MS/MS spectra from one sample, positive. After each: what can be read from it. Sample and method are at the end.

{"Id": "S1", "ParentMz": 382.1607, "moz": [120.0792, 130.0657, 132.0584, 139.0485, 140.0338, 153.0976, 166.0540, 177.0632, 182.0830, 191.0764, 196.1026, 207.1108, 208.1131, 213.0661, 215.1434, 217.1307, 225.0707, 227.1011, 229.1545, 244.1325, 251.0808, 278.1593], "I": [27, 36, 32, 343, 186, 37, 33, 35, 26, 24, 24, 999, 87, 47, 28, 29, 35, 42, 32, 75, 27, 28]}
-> Fragments with one fitting formula: 140.0338 C6H6NO3+, 139.0485 C6H7N2O2+. No confident formula. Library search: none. tR 7.4 min.

{"Id": "S2", "ParentMz": 261.0890, "moz": [100.0376, 110.0677, 112.0857, 120.0770, 129.0740, 129.1005, 130.0494, 136.0748, 139.0523, 141.0645, 142.0465, 142.0686, 147.0750, 147.1121, 156.0739, 168.0647, 169.0941, 197.0898, 198.0916, 204.0829, 231.1207, 235.1230], "I": [41, 118, 38, 54, 26, 27, 60, 69, 52, 194, 30, 27, 33, 42, 27, 40, 45, 999, 108, 64, 41, 27], "assignment": ["", "", "", "", "", "", "C5H8NO3+", "C8H10NO+", "C3H11N2O2S+", "C6H9N2O2+", "", "", "", "C6H15N2O2+", "", "C8H10NO3+ (loss of C2H7NOS)", "", "C9H13N2O3+ (loss of CH4OS)", "", "", "", ""]}
-> Ion formula probably C10H17N2O4S+. tR 1.5 min.

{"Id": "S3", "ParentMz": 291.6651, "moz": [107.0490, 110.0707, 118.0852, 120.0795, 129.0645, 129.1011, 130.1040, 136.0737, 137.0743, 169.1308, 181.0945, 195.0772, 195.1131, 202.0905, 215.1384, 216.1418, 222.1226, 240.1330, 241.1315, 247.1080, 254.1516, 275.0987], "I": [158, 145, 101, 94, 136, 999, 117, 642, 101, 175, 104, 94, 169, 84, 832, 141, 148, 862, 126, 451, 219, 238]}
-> No confident formula. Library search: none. tR 3.0 min.

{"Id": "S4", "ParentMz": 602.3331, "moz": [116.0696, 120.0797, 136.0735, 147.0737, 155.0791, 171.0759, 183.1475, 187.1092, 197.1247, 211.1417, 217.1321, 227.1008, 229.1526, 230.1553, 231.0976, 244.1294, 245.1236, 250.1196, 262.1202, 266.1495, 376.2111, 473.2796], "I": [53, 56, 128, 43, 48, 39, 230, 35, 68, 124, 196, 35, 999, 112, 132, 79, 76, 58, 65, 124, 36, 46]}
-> Fragments with one fitting formula: 120.0797 C8H10N+, 116.0696 C5H10NO2+. No confident formula. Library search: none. tR 5.5 min.

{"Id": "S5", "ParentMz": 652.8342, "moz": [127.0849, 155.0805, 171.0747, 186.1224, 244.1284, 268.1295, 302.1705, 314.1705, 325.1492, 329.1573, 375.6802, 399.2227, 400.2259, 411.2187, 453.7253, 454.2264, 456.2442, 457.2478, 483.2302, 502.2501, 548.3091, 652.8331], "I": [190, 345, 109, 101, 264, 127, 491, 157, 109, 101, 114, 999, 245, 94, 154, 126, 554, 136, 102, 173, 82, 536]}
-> Fragments with one fitting formula: 171.0747 C7H11N2O3+. No confident formula. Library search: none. tR 4.1 min.

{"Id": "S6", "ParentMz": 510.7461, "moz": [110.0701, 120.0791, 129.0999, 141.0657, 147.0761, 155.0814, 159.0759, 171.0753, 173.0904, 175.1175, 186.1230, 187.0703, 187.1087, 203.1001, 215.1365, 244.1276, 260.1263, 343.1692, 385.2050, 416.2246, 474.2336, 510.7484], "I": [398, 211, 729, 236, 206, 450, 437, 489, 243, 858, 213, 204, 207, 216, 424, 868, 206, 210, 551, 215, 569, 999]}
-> Fragments with one fitting formula: 173.0904 C7H13N2O3+, 110.0701 C5H8N3+. No confident formula. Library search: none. tR 3.4 min.

{"Id": "S7", "ParentMz": 465.3787, "moz": [120.0871, 133.0845, 148.1079, 177.1121, 193.1083, 195.1213, 207.1095, 211.0071, 227.0188, 233.1421, 239.1494, 260.1113, 263.1385, 273.1314, 281.1093, 283.1803, 299.0639, 307.1220, 355.2883, 382.3265, 399.3057, 446.2125], "I": [59, 999, 66, 312, 66, 102, 122, 61, 150, 58, 245, 58, 58, 62, 83, 94, 136, 73, 85, 60, 125, 67], "assignment": ["", "", "", "", "", "C8H19O5+", "", "", "", "", "", "", "", "", "", "", "", "", "", "", "C23H43O5+ (loss of C2H10O2)", ""]}
-> Ion formula probably C25H53O7+. tR 9.6 min.
Structure candidates for C25H52O7 [M+H]+, most likely first: CCCCCCCCCCCCCOCCOCCOCCOCCOCCOCCO: 38%; none of these: 62%

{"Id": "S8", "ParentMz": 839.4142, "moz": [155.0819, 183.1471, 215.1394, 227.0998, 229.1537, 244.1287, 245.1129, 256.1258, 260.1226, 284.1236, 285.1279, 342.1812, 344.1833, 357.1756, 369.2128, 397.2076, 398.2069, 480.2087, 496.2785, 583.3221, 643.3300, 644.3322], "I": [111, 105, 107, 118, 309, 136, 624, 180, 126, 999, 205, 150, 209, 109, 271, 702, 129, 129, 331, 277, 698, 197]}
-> No confident formula. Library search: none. tR 5.6 min.

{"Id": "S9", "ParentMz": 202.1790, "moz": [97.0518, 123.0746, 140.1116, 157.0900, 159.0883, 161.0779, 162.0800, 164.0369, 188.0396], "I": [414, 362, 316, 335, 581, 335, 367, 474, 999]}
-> Ion formula probably C11H24NO2+. Much of the strong signal is not assigned to this ion. tR 11.3 min.

{"Id": "S10", "ParentMz": 341.2175, "moz": [110.0699, 116.0690, 120.0797, 127.0844, 129.1006, 136.0706, 139.0863, 147.1133, 155.0789, 173.1293, 187.1063, 188.1071, 195.0824, 197.1033, 199.1089, 201.1232, 208.0706, 213.0902, 227.1094, 230.1118, 244.1287, 244.1694], "I": [174, 196, 124, 415, 243, 153, 142, 88, 457, 205, 999, 161, 85, 81, 91, 155, 88, 117, 115, 280, 257, 260], "assignment": ["C5H8N3+", "C5H10NO2+", "C8H10N+", "", "C6H13N2O+", "C3H10N3O3+", "C7H11N2O+", "", "", "", "C8H15N2O3+", "", "", "", "", "C9H17N2O3+", "", "", "", "C9H16N3O4+", "C10H18N3O4+ (loss of C6H11N)", ""]}
-> C16H29N4O4+; most likely C16H28N4O4 as [M+H]+. No structure assigned. tR 2.1 min.

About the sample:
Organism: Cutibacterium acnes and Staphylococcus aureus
Mass spectrometer: maXis
Study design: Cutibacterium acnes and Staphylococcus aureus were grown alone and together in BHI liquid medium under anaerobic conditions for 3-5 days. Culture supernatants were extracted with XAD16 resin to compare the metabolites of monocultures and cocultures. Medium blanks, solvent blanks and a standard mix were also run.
Sample metadata: material: culture supernatant XAD16 extract; setting: anaerobic culture; method: C18 reversed phase, ESI positive, maXis Q-TOF; strain: KPA171202 and JE2; medium: BHI liquid medium; treatment: coculture
Study: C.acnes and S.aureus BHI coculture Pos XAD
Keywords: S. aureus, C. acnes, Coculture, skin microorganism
